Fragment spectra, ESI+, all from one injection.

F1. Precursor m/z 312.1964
[213.091, 999] C14H13O2+ (C6H13N lost),[100.114, 267],[214.090, 228],[119.049, 193] C8H7O+ (C12H19NO lost),[198.070, 95],[195.078, 95],[195.101, 93],[167.086, 88] C13H11+ (C7H15NO2 lost),[185.095, 75] C13H13O+ (C7H13NO lost),[195.064, 71],[183.087, 70],[209.130, 61],[170.075, 59],[192.886, 58]
What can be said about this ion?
Tentative composition C20H26NO2+. Estimated probability 0.86. RT 3.7 min.

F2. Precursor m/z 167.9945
[135.014, 999],[167.995, 932] precursor,[136.019, 393],[124.023, 391] C6H6NS+ (CS lost),[109.011, 271] C6H5S+ (CHNS lost),[137.015, 131],[110.021, 97],[138.022, 81],[134.006, 72] C7H4NS+ (H2S lost),[141.991, 56],[108.007, 54],[109.038, 40]
What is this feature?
Ion C7H6NS2+, likely [M+H]+ of C7H5NS2; structure open. A better scan would help confirm this. Estimated probability 0.92. RT 3.8 min.
Ranked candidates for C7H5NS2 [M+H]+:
  2-Mercaptobenzothiazole, Sc1nc2ccccc2s1 (0.44)
  1,2,4-benzodithiazine, C1=Nc2ccccc2SS1 (0.03)
  not listed (0.53)

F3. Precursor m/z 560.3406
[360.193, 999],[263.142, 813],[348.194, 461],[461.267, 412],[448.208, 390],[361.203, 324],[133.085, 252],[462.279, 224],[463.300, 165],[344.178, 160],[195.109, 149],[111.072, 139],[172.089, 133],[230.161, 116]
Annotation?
No confident match or formula. RT 3.8 min.

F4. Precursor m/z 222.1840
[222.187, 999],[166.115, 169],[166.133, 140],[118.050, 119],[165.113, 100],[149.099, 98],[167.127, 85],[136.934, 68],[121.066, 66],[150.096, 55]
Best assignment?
Tentative composition C14H24NO+. A better scan would help confirm this. RT 3.9 min.

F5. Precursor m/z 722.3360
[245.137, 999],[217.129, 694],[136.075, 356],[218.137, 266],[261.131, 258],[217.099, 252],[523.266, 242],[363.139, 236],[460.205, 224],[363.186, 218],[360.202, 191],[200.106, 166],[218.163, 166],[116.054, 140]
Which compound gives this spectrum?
Formula candidates: C36H52NO14+ (score 0.15, explains 92%). RT 3.9 min.

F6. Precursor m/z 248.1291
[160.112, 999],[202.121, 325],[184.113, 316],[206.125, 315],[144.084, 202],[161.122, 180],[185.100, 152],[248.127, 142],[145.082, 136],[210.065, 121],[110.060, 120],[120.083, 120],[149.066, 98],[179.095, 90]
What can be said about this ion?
Tentative composition C14H18NO3+. RT 4.1 min.

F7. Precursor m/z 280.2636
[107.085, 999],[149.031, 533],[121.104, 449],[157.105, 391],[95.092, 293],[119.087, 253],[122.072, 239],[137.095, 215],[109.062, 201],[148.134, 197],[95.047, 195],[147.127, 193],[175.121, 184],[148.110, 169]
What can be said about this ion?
Not annotated. RT 4.1 min.

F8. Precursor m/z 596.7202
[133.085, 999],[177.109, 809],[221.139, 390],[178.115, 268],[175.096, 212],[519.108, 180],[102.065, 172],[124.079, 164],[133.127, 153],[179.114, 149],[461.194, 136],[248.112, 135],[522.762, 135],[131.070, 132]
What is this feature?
By mass alone: 102.065 C3H8N3O+. RT 4.1 min.

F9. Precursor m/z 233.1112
[151.033, 999] C7H7N2S+ (piece *Nc1nc2ccccc2s1),[152.035, 135],[233.112, 119] precursor,[109.006, 48],[153.035, 42]
Which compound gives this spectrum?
Likely N-Cyclohexyl-1,3-benzothiazol-2-amine, c1ccc2sc(NC3CCCCC3)nc2c1 (C13H16N2S, [M+H]+). Class: Benzothiazoles. A better scan would help confirm this. Estimated probability 0.72. RT 4.2 min.
Ranked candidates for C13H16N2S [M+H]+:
  N-Cyclohexyl-1,3-benzothiazol-2-amine, c1ccc2sc(NC3CCCCC3)nc2c1 (0.72)
  not listed (0.28)

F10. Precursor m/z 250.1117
[182.049, 999] C6H8N5S+ (C5H8 lost),[134.048, 358],[165.016, 123],[194.042, 119],[184.056, 100],[165.030, 88],[194.070, 87],[167.031, 79],[182.113, 71],[162.132, 61],[195.056, 59],[205.054, 48] C9H9N4S+ (C2H7N lost),[140.041, 47],[194.018, 47]
Which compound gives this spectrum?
Ion C11H16N5S+, likely [M+H]+ of C11H15N5S; structure open. Class: Imidazopyrimidines. A better scan would help confirm this. Estimated probability 0.91. RT 4.2 min.
Ranked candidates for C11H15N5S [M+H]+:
  N-(3-methylbut-2-enyl)-2-methylsulfanyl-7H-purin-6-amine, CSc1nc(NCC=C(C)C)c2[nH]cnc2n1 (0.31)
  not listed (0.69)

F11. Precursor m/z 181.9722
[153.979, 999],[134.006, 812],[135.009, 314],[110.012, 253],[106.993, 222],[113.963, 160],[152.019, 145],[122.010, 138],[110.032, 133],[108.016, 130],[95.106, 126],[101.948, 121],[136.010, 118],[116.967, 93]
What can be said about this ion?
Composition C7H4NOS2+; not identified further. A better scan would help confirm this. RT 4.3 min.

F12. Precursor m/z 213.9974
[181.973, 999] C7H4NOS2+ (CH4O lost),[153.978, 585] C6H4NS2+ (C2H4O2 lost),[134.007, 117] C7H4NS+ (CH4O2S lost),[122.005, 104] C6H4NS+ (C2H4O2S lost),[155.974, 91],[183.970, 90],[154.013, 55],[152.019, 54],[151.014, 47],[182.980, 39],[146.036, 36],[182.063, 31]
Best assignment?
Tentatively methyl 1,3-benzothiazole-2-sulfinate, COS(=O)c1nc2ccccc2s1 (C8H7NO2S2, [M+H]+). Estimated probability 0.61. RT 4.3 min.
Ranked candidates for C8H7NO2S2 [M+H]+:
  methyl 1,3-benzothiazole-2-sulfinate, COS(=O)c1nc2ccccc2s1 (0.61)
  COC(=O)c1ccsc1N=CC=S (0.04)
  not listed (0.35)

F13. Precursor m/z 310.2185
[133.064, 999] C9H9O+ (C12H19N lost),[211.112, 351] C15H15O+ (C6H13N lost),[134.068, 110],[105.069, 76] C8H9+,[212.122, 31]
Annotation?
Tentative composition C21H28NO+. Estimated probability 0.77. RT 4.5 min.

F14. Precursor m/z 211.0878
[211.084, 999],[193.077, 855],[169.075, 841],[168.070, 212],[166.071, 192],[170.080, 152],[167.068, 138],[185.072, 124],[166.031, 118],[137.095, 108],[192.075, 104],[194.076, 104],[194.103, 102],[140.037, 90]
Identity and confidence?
Formula candidates: C13H11N2O+ (score 0.69, explains 42%). Top candidate: [M+H]+ of C13H10N2O. If C13H11N2O+: fragment formulas: 193.077 C13H9N2+, 185.072 C11H9N2O+, 169.075 C11H9N2+. Neutral losses: H2O to 193.077. RT 4.5 min.

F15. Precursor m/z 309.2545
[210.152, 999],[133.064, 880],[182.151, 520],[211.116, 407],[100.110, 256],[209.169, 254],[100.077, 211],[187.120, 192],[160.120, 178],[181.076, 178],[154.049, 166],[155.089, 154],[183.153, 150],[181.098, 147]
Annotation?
Tentative composition C18H33N2O2+. A better scan would help confirm this. Much of the strong signal is not assigned to this ion. RT 4.5 min.

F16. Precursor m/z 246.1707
[111.044, 999] C6H7O2+ (C6H17NO2 lost),[101.060, 949] C5H9O2+ (C7H15NO2 lost),[129.053, 277],[185.009, 229],[167.006, 207],[203.023, 174],[141.022, 161],[221.032, 142],[102.064, 112],[211.133, 111] C12H19O3+ (H2O + NH3 lost),[186.019, 101],[123.008, 93],[112.045, 88],[159.162, 84]
Identity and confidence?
Tentative composition C12H24NO4+. Estimated probability 0.83. RT 4.6 min.

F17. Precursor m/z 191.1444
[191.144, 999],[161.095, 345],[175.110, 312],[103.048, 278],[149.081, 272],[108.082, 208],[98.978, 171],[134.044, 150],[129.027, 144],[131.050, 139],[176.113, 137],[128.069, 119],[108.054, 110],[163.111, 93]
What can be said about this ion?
Tentative composition C13H19O+. A better scan would help confirm this. Much of the strong signal is not assigned to this ion. RT 4.6 min.

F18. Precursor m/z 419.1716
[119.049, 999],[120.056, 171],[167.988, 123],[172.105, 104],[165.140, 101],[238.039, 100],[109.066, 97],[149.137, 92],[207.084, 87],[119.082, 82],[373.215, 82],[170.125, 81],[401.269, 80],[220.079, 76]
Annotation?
By mass alone: 165.140 C10H17N2+, 109.066 C7H9O+. RT 4.7 min.

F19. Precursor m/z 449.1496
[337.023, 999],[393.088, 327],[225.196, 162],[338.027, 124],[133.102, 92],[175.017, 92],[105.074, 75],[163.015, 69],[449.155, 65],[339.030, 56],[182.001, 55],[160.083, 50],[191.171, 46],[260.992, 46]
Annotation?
Neutral losses: C4H8 to 393.088. By mass alone: 133.102 C10H13+. RT 4.8 min.

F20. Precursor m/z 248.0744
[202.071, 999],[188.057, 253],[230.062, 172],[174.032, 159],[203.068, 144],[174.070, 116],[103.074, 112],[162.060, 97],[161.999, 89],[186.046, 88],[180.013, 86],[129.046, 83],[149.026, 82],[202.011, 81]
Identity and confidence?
Formula candidates: C9H14NO7+ (score 0.48, explains 31%). RT 4.8 min.

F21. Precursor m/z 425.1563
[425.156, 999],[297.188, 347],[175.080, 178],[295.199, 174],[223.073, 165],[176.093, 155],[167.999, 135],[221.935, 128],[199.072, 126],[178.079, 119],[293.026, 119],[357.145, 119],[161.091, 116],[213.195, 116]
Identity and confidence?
By mass alone: 161.091 C6H13N2O3+. RT 4.8 min.

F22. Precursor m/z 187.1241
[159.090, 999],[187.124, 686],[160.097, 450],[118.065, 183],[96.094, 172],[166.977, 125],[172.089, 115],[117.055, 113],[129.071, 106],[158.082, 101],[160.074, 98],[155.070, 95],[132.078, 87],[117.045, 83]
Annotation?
By mass alone: 129.071 C10H9+. RT 4.8 min.

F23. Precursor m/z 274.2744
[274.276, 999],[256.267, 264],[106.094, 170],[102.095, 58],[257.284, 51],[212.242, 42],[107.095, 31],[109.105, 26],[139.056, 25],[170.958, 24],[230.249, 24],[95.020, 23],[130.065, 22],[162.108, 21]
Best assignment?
Tentative composition C16H36NO2+. RT 4.9 min.

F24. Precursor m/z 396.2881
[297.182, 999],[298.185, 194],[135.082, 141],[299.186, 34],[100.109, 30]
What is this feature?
Tentative composition C26H38NO2+. A better scan would help confirm this. Much of the strong signal is not assigned to this ion. RT 4.9 min.

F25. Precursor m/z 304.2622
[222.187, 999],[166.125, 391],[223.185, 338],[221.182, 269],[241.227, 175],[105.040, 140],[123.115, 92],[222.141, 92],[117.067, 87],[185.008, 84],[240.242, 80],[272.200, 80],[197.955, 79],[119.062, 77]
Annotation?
Tentative composition C20H34NO+. Much of the strong signal is not assigned to this ion. RT 4.9 min.

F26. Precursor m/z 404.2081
[105.070, 999] C8H9+,[121.066, 886] C8H9O+,[119.048, 396] C8H7O+,[129.055, 303] C6H9O3+,[144.071, 201],[111.037, 146],[147.067, 138],[122.066, 128],[99.049, 116],[307.166, 111],[132.093, 110],[153.132, 105],[96.045, 104],[147.048, 103]
Annotation?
Ion C22H30NO6+, likely [M+NH4]+ of C22H26O6; structure open. A better scan would help confirm this. Estimated probability 0.86. RT 5.0 min.
Ranked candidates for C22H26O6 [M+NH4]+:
  Cc1ccc(C2OC3COC(c4ccc(C)cc4)OC3C(C(O)CO)O2)cc1 (0.28)
  Cc1ccc(C2OCC(C3OC(c4ccc(C)cc4)OC3C(O)CO)O2)cc1 (0.09)
  Cc1ccc(C2OCC(C(O)C(O)C3COC(c4ccc(C)cc4)O3)O2)cc1 (0.08)
  Cc1ccc(COC2OC3COC(c4ccc(C)cc4)OC3C(O)C2O)cc1 (0.06)
  CC1(c2ccccc2)OC2COC(C)(c3ccccc3)OC2C(C(O)CO)O1 (0.04)
  not listed (0.45)

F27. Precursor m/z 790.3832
[409.167, 999],[105.069, 577] C8H9+,[387.177, 519],[267.123, 391] C14H19O5+,[121.064, 380] C8H9O+,[388.180, 148],[119.045, 136],[268.121, 110],[622.981, 104],[273.112, 99] C16H17O4+,[269.064, 92] C12H13O7+,[364.100, 90],[312.192, 84],[267.046, 79]
What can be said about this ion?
Tentative composition C44H56NO12+. This ion alone may not settle the call. Estimated probability 0.69. RT 5.0 min.

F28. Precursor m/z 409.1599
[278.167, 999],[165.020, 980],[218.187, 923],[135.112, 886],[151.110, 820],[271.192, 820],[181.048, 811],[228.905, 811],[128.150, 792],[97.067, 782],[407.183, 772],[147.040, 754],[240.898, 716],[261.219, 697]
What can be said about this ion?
Tentative composition C22H26NaO6+. A better scan would help confirm this. RT 5.0 min.

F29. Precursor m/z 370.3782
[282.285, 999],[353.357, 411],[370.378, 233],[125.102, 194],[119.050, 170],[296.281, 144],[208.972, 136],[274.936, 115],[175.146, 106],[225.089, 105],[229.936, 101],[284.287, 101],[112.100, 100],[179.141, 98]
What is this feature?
Tentative composition C22H48N3O+. A better scan would help confirm this. Much of the strong signal is not assigned to this ion. RT 5.1 min.

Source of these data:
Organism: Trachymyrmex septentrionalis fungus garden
Acquired on: maXis
Method: reverse phase C18, ESI positive, maXis Q-TOF
Latitude and longitude as deposited: 33.01 N, 81.90 W
Extract: dichloromethane-methanol 2:1
Material: fungus garden
Dataset: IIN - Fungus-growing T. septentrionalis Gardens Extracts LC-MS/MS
